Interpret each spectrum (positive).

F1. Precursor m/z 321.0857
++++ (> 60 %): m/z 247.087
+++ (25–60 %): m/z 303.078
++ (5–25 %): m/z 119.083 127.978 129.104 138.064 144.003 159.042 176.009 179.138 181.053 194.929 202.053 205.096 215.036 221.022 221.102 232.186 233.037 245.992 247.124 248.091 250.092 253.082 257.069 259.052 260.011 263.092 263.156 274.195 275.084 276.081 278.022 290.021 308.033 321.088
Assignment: Composition C18H13N2O4+; not identified further. This scan alone may not settle the call. Observed at 289 s.
Assigned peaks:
m/z 321.088 precursor
m/z 303.078 C18H11N2O3+ loss of H2O
m/z 275.084 C17H11N2O2+ loss of CH2O2
m/z 257.069 C17H9N2O+ loss of CH2O2 + H2O
m/z 247.087 C16H11N2O+ loss of C2H2O3

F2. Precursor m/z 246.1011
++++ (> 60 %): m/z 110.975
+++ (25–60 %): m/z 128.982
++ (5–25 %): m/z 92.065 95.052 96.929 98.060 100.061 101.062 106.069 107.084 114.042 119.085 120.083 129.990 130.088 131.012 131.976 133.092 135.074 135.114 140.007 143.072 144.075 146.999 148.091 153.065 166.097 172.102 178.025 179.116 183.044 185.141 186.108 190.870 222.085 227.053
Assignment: Neutral losses: C2H2O3 to 172.102. By mass alone: 130.088 C6H12NO2+. Formula: undetermined. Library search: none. Observed at 355 s.

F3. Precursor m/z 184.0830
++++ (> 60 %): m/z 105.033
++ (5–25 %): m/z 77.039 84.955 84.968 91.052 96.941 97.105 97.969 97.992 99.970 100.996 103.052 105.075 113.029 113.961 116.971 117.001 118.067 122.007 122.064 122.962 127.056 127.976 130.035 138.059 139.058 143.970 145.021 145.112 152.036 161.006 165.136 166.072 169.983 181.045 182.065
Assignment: Formula: undetermined. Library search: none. Observed at 365 s.

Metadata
Source given for the study: environmental samples
MS platform: maXis
Preparation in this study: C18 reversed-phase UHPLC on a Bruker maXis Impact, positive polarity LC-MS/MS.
Setting: cave
Material: bacterial isolate
Project: Cave Bacteria Metabolic Profiling
Accession: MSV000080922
